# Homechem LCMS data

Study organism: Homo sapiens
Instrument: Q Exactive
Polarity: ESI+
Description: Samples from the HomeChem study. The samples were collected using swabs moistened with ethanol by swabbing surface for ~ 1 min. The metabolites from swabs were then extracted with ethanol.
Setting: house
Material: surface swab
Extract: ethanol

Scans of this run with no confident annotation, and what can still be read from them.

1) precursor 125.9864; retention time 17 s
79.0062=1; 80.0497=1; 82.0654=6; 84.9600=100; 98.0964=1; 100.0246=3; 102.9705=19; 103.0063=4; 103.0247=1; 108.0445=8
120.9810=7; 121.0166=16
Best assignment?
Reads as inorganic or metal-containing ion. Confidence 0.80.

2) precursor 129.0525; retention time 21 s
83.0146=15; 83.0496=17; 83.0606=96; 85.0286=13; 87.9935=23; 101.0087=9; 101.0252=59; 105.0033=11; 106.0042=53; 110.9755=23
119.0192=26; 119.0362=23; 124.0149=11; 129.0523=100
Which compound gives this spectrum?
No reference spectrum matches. Formula: undetermined. Low-mass fragments fit 85.0286 C4H5O2+, 83.0606 C4H7N2+.

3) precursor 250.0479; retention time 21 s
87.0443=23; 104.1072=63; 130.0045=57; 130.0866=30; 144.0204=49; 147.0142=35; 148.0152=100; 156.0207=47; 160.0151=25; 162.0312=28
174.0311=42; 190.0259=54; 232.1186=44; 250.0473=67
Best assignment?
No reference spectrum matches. Formula: undetermined. Mass differences fit C2H4O2 to 190.0259. Low-mass fragments fit 130.0866 C6H12NO2+, 87.0443 C4H7O2+.

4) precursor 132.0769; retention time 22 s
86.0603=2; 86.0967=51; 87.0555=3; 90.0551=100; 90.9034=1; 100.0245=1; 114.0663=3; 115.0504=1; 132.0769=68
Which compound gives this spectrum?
Likely Creatine, CN(CC(=O)O)C(=N)N (C4H9N3O2, [M+H]+). Confidence 0.88.
Chance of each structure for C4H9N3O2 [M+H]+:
- Creatine, CN(CC(=O)O)C(=N)N: 0.88
- not listed: 0.12

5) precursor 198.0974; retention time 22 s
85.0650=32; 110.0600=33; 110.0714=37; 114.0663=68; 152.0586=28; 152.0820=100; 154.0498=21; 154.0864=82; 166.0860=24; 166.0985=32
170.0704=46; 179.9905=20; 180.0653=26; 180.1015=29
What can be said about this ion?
Tentative composition C6H16NO6+. A better scan would help confirm this.

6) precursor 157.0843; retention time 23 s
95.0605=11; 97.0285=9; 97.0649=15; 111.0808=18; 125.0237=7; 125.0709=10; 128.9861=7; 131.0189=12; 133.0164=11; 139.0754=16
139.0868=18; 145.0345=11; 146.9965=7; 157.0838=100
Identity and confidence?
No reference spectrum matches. Formula: undetermined. Low-mass fragments fit 125.0709 C6H9N2O+, 111.0808 C7H11O+, 97.0649 C6H9O+, 97.0285 C5H5O2+, 95.0605 C5H7N2+.

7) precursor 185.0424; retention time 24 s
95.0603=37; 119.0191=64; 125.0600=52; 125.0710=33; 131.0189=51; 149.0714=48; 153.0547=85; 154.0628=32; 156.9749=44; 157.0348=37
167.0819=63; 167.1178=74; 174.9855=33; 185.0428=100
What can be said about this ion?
Composition C6H10NaO5+; not identified further. Another ion of the same compound would help confirm this.

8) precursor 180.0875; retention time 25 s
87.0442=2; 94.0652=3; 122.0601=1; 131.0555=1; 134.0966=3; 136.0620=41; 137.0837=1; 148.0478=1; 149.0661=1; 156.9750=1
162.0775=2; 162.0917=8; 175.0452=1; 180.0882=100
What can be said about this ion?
Peaks explained: 162.0775 C7H8N5+, 136.0620 C5H6N5+. Tentative composition C7H10N5O+. Confidence 0.61.
Chance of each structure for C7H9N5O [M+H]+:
- 2-(6-aminopurin-9-yl)ethanol, Nc1ncnc2c1ncn2CCO: 0.29
- 2-(6-imino-7H-purin-1-yl)ethanol, N=c1c2[nH]cnc2ncn1CCO: 0.11
- not listed: 0.60

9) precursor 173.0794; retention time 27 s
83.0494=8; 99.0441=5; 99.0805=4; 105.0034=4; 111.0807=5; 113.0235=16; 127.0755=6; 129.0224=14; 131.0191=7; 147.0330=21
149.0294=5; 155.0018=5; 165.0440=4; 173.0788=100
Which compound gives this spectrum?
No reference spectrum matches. Formula: undetermined. Low-mass fragments fit 127.0755 C7H11O2+, 113.0235 C5H5O3+, 111.0807 C7H11O+, 99.0805 C6H11O+, 99.0441 C5H7O2+, 83.0494 C5H7O+.

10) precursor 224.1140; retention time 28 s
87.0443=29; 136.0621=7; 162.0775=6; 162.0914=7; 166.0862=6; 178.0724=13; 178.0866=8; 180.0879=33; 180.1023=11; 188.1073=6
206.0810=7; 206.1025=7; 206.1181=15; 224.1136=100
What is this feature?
Tentative composition C9H14N5O2+. A better scan would help confirm this. Confidence 0.72.

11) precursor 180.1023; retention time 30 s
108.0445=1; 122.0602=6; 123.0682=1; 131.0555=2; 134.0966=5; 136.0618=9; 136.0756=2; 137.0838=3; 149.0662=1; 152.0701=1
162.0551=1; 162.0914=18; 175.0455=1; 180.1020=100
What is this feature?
Likely formula C10H13NO2 ([M+H]+, ion C10H14NO2+). Confidence 0.76.
Chance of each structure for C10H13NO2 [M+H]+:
- Maltoxazine, O=C1CCC2=C1N1CCCC1OC2: 0.06
- CC(O)=C1CC(=O)C2=C1CCCN2: 0.04
- not listed: 0.90

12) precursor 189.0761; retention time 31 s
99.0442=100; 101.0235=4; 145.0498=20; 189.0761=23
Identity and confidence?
Tentative composition C8H13O5+. Confidence 0.76.
Chance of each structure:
- 1,4,7-trioxacycloundecane-8,11-dione, O=C1CCC(=O)OCCOCCO1 as [M+H]+: 0.30
- bis(2-hydroxyethyl) butanedioate, O=C(CCC(=O)OCCO)OCCO as [M+H-H2O]+: 0.09
- not listed: 0.61

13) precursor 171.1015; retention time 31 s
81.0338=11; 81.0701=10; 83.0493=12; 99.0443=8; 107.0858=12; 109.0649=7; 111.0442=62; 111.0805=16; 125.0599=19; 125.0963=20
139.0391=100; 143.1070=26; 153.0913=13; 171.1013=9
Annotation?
Assigned ions: 143.1070 C8H15O2+, 111.0442 C6H7O2+. Likely formula C9H14O3 ([M+H]+, ion C9H15O3+). Confidence 0.81.

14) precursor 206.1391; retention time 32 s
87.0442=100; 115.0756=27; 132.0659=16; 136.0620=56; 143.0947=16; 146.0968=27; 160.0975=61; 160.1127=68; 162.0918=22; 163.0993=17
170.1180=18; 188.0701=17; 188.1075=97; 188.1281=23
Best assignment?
Main product ions: 160.0975 C7H14NO3+, 87.0442 C4H7O2+. Tentative composition C9H20NO4+.

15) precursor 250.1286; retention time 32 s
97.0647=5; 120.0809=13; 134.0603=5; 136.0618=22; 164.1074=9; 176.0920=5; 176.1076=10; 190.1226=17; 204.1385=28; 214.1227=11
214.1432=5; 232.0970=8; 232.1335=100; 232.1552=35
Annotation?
Tentative composition C10H20NO6+. A better scan would help confirm this.

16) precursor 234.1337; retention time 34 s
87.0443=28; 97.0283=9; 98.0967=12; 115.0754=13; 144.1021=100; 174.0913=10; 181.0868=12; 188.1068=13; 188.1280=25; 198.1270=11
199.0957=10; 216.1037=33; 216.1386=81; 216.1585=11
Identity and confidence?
Likely formula C10H19NO5 ([M+H]+, ion C10H20NO5+). A better scan would help confirm this. Confidence 0.78.
Chance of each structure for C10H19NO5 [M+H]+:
- Hopantenic acid, CC(C)(CO)C(O)C(=O)NCCCC(=O)O: 0.09
- CC(O)C(NC(=O)CCCCCO)C(=O)O (in silico): 0.05
- not listed: 0.86

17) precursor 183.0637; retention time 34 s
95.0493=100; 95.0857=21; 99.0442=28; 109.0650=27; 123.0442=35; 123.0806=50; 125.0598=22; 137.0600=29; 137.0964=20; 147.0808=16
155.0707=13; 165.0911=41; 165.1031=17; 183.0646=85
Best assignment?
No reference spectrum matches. Formula: undetermined. Low-mass fragments fit 155.0707 C8H11O3+, 125.0598 C7H9O2+, 123.0442 C7H7O2+, 109.0650 C7H9O+, 99.0442 C5H7O2+, 95.0857 C7H11+, 95.0493 C6H7O+.

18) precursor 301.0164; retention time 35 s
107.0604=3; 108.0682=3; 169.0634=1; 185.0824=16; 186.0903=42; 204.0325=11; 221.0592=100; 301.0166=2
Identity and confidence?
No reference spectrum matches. Ranked ion formulas (unconfirmed): C10H10ClN4O3S+, score 0.41. Mass differences fit SO3 to 221.0592.

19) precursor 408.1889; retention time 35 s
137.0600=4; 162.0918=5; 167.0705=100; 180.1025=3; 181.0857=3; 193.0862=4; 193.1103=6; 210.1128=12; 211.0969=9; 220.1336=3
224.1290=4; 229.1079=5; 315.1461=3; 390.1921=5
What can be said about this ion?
Main product ions: 211.0969 C11H15O4+, 210.1128 C11H16NO3+, 167.0705 C9H11O3+, 162.0918 C10H12NO+. Tentative composition C17H30NO10+. Confidence 0.62.
Chance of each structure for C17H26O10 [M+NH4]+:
- COc1cc(CC(O)CO)cc(OC)c1OC1OC(CO)C(O)C(O)C1O: 0.21
- not listed: 0.79

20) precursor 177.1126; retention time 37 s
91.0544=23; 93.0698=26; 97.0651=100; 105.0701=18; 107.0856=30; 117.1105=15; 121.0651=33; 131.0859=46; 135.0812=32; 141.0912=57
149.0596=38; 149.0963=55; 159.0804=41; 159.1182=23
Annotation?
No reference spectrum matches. Formula: undetermined. Mass differences fit 2 H2O to 141.0912.

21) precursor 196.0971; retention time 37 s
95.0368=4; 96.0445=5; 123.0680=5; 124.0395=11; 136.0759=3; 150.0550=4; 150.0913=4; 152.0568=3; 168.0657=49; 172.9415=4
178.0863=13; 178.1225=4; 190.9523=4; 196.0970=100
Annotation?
Composition C10H14NO3+; not identified further. A better scan would help confirm this. Confidence 0.97.

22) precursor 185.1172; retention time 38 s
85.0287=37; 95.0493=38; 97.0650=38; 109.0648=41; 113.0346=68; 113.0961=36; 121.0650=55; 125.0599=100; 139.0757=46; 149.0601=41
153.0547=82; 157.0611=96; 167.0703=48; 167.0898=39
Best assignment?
Peaks explained: 139.0757 C8H11O2+, 125.0599 C7H9O2+, 121.0650 C8H9O+. Likely formula C10H16O3 ([M+H]+, ion C10H17O3+). Confidence 0.90.

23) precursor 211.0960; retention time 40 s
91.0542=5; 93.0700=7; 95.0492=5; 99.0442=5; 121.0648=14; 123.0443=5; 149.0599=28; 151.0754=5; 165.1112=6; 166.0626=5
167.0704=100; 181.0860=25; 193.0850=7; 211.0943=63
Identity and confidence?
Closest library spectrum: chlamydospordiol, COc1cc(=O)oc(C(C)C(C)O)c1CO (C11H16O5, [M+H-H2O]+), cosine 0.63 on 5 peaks; too weak to name it. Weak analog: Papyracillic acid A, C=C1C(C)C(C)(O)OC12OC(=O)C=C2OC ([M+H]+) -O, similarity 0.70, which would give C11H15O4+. Formula: undetermined. Mass differences fit CH2O to 181.0860. Low-mass fragments fit 123.0443 C7H7O2+, 121.0648 C8H9O+, 99.0442 C5H7O2+, 93.0700 C7H9+, 91.0542 C7H7+.

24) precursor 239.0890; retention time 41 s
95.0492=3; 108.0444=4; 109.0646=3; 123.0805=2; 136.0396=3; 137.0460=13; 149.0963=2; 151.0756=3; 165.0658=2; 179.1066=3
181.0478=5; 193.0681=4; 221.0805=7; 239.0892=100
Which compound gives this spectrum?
Composition C10H16NaO5+; not identified further. A better scan would help confirm this.

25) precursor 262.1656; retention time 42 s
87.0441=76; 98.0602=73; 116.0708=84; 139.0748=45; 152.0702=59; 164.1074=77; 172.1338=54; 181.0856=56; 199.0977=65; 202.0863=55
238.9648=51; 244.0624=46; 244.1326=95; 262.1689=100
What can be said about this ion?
Likely formula C12H23NO5 ([M+H]+, ion C12H24NO5+). A better scan would help confirm this. Confidence 0.76.

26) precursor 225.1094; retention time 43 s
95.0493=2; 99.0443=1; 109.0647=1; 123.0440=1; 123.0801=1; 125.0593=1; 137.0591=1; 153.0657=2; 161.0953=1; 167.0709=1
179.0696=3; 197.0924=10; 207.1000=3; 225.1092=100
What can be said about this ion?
Tentative composition C10H18NaO4+. A better scan would help confirm this.

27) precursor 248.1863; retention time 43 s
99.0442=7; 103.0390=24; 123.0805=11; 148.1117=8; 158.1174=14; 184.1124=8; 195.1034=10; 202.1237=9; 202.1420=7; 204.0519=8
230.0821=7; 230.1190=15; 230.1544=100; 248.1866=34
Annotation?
Tentative composition C12H26NO4+. A better scan would help confirm this.

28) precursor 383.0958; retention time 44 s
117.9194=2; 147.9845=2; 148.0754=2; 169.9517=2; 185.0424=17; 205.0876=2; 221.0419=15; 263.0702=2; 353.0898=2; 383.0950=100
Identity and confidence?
Fragment formulas: 221.0419 C9H10NaO5+, 185.0424 C6H10NaO5+. Likely formula C15H20O10 ([M+Na]+, ion C15H20NaO10+). Confidence 0.75.
Chance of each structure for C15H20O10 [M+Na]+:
- Glucosyringic acid, COc1cc(C(=O)O)cc(OC)c1OC1OC(CO)C(O)C(O)C1O: 0.13
- COc1cc(C(=O)OC2OC(CO)C(O)C(O)C2O)cc(O)c1OC: 0.08
- Benzoic acid + 1O, 2MeO, O-Hex, COc1cc(C(=O)OC2OC(CO)C(O)C(O)C2O)cc(OC)c1O: 0.07
- COc1cc(C(=O)OC2C(O)C(O)C(O)C(O)C2O)cc(OC)c1O: 0.06
- not listed: 0.66

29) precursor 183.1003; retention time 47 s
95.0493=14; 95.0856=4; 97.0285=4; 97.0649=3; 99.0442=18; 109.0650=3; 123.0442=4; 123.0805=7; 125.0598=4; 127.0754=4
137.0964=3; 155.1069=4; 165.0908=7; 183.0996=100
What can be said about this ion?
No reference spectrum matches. Formula: undetermined. Mass differences fit H2O to 165.0908. Low-mass fragments fit 155.1069 C9H15O2+, 127.0754 C7H11O2+, 125.0598 C7H9O2+, 123.0442 C7H7O2+, 99.0442 C5H7O2+, 97.0285 C5H5O2+, 95.0856 C7H11+, 95.0493 C6H7O+.
